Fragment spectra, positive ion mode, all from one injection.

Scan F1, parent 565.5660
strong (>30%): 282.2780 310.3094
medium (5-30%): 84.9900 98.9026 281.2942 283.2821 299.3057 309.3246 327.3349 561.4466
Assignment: [M+H]+ of C36H72N2O2; probably N-[2-(hexadecanoylamino)ethyl]octadecanamide, CCCCCCCCCCCCCCCCCC(=O)NCCNC(=O)CCCCCCCCCCCCCCC or a near isomer. Class: Fatty Acyls. Elutes at 11.7 min.
Ranked candidates for C36H72N2O2 [M+H]+: 73% N-[2-(hexadecanoylamino)ethyl]octadecanamide, CCCCCCCCCCCCCCCCCC(=O)NCCNC(=O)CCCCCCCCCCCCCCC; 27% not listed
Peaks: m/z 310.3094 C20H40NO+; m/z 299.3057 C18H39N2O+; m/z 282.2780 C18H36NO+; m/z 281.2942 C18H37N2+

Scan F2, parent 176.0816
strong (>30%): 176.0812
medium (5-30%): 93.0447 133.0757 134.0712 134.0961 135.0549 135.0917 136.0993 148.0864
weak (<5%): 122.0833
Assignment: The ion is C9H10N3O+. Elutes at 11.7 min.
Peaks: m/z 176.0812 precursor; m/z 148.0864 C8H10N3+ loss of CO; m/z 135.0549 C7H7N2O+ loss of C2H3N; m/z 134.0712 C7H8N3+ loss of C2H2O; m/z 133.0757 C8H9N2+ loss of HNCO; m/z 122.0833 C7H10N2+•; m/z 93.0447 C5H5N2+ loss of C4H5NO

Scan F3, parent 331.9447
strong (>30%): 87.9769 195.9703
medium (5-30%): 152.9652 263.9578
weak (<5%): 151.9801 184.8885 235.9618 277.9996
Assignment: Likely inorganic or metal-containing ion. Elutes at 11.8 min.

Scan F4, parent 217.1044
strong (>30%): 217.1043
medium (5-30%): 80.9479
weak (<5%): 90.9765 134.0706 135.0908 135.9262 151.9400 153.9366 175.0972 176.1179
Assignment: Likely inorganic or metal-containing ion. This scan alone may not settle the call. Elutes at 11.8 min.

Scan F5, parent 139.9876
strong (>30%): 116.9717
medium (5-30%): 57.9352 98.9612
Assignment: Probably not a sample metabolite as such: nickel adduct ion, NiC4H6N2+. Elutes at 11.9 min.

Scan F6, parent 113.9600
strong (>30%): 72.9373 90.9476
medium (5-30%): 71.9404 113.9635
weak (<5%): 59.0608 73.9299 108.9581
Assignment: Likely inorganic or metal-containing ion. Elutes at 11.8 min.

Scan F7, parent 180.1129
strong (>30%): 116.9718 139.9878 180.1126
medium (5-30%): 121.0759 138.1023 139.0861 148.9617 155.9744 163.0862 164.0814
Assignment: Best ion formula, uncertain: C9H14N3O+. This scan alone may not settle the call. Some main peaks are unassigned, so the spectrum may be mixed. Elutes at 11.7 min.

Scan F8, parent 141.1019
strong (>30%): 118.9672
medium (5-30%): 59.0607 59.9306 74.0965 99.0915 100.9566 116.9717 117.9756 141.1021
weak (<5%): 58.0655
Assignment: Best ion formula, uncertain: C7H13N2O+. Another ion of the same compound would help confirm this. Some main peaks are unassigned, so the spectrum may be mixed. Elutes at 11.8 min.

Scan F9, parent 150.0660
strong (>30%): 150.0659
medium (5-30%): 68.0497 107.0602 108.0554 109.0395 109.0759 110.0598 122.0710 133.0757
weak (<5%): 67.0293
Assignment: Best ion formula, uncertain: C7H8N3O+. Elutes at 11.7 min.
Peaks: m/z 150.0659 precursor; m/z 122.0710 C6H8N3+ loss of CO; m/z 110.0598 C6H8NO+ loss of CN2; m/z 109.0395 C5H5N2O+ loss of C2H3N; m/z 108.0554 C5H6N3+ loss of C2H2O; m/z 107.0602 C6H7N2+ loss of HNCO; m/z 68.0497 C4H6N+ loss of C3H2N2O; m/z 67.0293 C3H3N2+ loss of C4H5NO

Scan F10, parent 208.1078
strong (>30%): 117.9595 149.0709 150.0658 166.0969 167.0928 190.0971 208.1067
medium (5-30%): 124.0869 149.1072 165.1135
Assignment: Best ion formula, uncertain: C10H14N3O2+. Elutes at 11.8 min.
Ranked candidates for C10H13N3O2 [M+H]+: 10% N-(3-acetamido-5-aminophenyl)acetamide, CC(=O)Nc1cc(N)cc(NC(C)=O)c1; 5% N-(3-acetamido-4-aminophenyl)acetamide, CC(=O)Nc1ccc(N)c(NC(C)=O)c1; 3% N-(4-acetamido-3-aminophenyl)acetamide, CC(=O)Nc1ccc(NC(C)=O)c(N)c1; 82% not listed
Peaks: m/z 208.1067 precursor; m/z 190.0971 C10H12N3O+ loss of H2O; m/z 166.0969 C8H12N3O+ loss of C2H2O; m/z 150.0658 C7H8N3O+ loss of C3H6O; m/z 149.1072 C9H13N2+ loss of CHNO2; m/z 149.0709 C8H9N2O+ loss of C2H5NO; m/z 124.0869 C6H10N3+ loss of C4H4O2

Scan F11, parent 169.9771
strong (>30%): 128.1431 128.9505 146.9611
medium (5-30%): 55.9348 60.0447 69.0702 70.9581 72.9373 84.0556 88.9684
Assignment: Likely inorganic or metal-containing ion. Elutes at 11.8 min.

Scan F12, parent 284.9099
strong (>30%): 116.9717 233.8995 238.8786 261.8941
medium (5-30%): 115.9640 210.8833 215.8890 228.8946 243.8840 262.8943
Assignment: Likely inorganic or metal-containing ion. Elutes at 11.9 min.

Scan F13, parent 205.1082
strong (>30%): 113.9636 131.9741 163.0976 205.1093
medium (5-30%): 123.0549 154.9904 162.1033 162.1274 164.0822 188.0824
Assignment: The ion is C10H13N4O+. Another ion of the same compound would help confirm this. Elutes at 11.7 min.

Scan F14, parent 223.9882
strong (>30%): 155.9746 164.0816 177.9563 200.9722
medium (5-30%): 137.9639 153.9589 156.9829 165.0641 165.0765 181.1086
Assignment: Likely inorganic or metal-containing ion. Elutes at 11.8 min.

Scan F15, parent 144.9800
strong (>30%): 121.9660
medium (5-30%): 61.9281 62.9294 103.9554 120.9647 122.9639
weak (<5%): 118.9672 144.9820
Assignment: Likely inorganic or metal-containing ion. Elutes at 11.9 min.

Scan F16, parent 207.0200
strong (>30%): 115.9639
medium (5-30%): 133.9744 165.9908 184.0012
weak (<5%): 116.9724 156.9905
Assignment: Likely inorganic or metal-containing ion. This scan alone may not settle the call. Elutes at 11.9 min.

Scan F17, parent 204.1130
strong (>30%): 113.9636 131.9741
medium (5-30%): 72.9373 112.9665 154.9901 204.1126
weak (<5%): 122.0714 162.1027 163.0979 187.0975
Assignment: Best ion formula, uncertain: C11H14N3O+. The call may need more than this one scan. Some main peaks are unassigned, so the spectrum may be mixed. Elutes at 11.8 min.

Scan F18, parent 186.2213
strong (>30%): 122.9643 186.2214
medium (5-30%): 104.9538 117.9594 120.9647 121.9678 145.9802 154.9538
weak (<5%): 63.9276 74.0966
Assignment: Best ion formula, uncertain: C12H28N+. Elutes at 11.9 min.

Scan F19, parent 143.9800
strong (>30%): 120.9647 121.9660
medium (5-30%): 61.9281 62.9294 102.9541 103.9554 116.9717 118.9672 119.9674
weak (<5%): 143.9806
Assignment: Likely inorganic or metal-containing ion. Elutes at 11.9 min.

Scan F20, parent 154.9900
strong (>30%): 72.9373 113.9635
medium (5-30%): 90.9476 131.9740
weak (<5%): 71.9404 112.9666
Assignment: Likely inorganic or metal-containing ion. Elutes at 11.9 min.

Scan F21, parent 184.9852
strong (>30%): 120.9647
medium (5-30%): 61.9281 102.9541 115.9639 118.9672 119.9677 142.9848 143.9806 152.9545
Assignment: Likely inorganic or metal-containing ion. Elutes at 11.9 min.

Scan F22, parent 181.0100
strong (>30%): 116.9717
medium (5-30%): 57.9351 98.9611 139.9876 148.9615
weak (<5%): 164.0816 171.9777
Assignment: Likely inorganic or metal-containing ion. Elutes at 11.7 min.

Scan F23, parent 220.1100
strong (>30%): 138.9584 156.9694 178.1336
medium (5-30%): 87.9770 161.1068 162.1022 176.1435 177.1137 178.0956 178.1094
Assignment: Best ion formula, uncertain: C14H15NNa+. Another ion of the same compound would help confirm this. Some main peaks are unassigned, so the spectrum may be mixed. Elutes at 11.8 min.

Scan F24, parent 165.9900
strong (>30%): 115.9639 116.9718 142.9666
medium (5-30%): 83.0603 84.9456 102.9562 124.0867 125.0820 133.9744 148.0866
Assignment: Likely inorganic or metal-containing ion. Elutes at 11.9 min.

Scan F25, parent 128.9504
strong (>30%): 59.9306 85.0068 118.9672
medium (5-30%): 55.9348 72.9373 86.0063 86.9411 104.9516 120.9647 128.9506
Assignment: Likely inorganic or metal-containing ion. Elutes at 11.9 min.

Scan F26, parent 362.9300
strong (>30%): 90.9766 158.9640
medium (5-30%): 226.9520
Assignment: Probably not a sample metabolite as such: salt cluster ion, C2H9O10SNa6+. Elutes at 11.8 min.

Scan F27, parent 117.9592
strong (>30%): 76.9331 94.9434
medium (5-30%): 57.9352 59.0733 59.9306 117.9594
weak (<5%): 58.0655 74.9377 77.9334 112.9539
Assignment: Likely inorganic or metal-containing ion. Elutes at 11.9 min.

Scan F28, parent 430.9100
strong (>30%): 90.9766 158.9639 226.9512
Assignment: Likely inorganic or metal-containing ion. Elutes at 11.8 min.

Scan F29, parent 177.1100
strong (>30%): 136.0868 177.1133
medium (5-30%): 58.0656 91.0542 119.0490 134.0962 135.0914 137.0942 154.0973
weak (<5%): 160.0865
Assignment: By mass alone: 58.0656 C3H8N+. Elutes at 11.8 min.

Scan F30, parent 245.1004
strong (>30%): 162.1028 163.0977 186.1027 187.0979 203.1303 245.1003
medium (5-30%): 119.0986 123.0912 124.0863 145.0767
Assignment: Best ion formula, uncertain: C10H14N4NaO2+. Another ion of the same compound would help confirm this. Elutes at 11.8 min.
Peaks: m/z 245.1003 precursor; m/z 187.0979 C10H11N4+ loss of H3NaO2; m/z 163.0977 C8H11N4+ loss of C2H3NaO2; m/z 162.1028 C9H12N3+ loss of CH2NNaO2; m/z 145.0767 C9H9N2+ loss of CH5N2NaO2; m/z 124.0863 C6H10N3+ loss of C4H4NNaO2; m/z 123.0912 C7H11N2+ loss of C3H3N2NaO2

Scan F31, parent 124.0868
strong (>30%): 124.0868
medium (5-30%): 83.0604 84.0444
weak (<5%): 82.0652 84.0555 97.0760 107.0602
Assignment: The ion is C6H10N3+. Class: Diazines. Elutes at 11.8 min.
Peaks: m/z 124.0868 precursor; m/z 107.0602 C6H7N2+ loss of NH3; m/z 97.0760 C5H9N2+ loss of HCN; m/z 84.0555 C3H6N3+ loss of C3H4; m/z 83.0604 C4H7N2+ loss of C2H3N; m/z 82.0652 C5H8N+ loss of CH2N2

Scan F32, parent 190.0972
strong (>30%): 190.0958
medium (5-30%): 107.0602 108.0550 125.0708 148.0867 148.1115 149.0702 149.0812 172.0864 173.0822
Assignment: Ion C10H12N3O+, likely [M+H]+ of C10H11N3O; structure open. Elutes at 11.8 min.
Ranked candidates for C10H11N3O [M+H]+: 10% Cc1cc(C)n2c(=O)cc(C)nc2n1 (in silico); 90% not listed
Peaks: m/z 190.0958 precursor; m/z 172.0864 C10H10N3+ loss of H2O; m/z 149.0702 C8H9N2O+ loss of C2H3N; m/z 148.0867 C8H10N3+ loss of C2H2O; m/z 125.0708 C6H9N2O+ loss of C4H3N; m/z 108.0550 C5H6N3+ loss of C5H6O; m/z 107.0602 C6H7N2+ loss of C4H5NO

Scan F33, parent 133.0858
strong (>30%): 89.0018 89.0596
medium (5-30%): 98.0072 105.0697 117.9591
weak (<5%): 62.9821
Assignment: By mass alone: 89.0596 C4H9O2+. Possible markers: 89.0596 (polyethylene glycol unit). Elutes at 11.7 min.

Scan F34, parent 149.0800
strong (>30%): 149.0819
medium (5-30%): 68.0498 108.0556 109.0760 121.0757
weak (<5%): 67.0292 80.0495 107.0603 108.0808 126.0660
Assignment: By mass alone: 121.0757 C7H9N2+, 80.0495 C5H6N+, 68.0498 C4H6N+, 67.0292 C3H3N2+. Elutes at 11.7 min.

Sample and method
Organism or sample type: Rattus
Mass spectrometer: Q Exactive
Preparation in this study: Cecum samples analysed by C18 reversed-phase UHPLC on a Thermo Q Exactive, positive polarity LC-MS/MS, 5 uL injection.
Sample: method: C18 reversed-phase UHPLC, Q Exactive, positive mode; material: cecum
Project: SEED - Rat Cecum
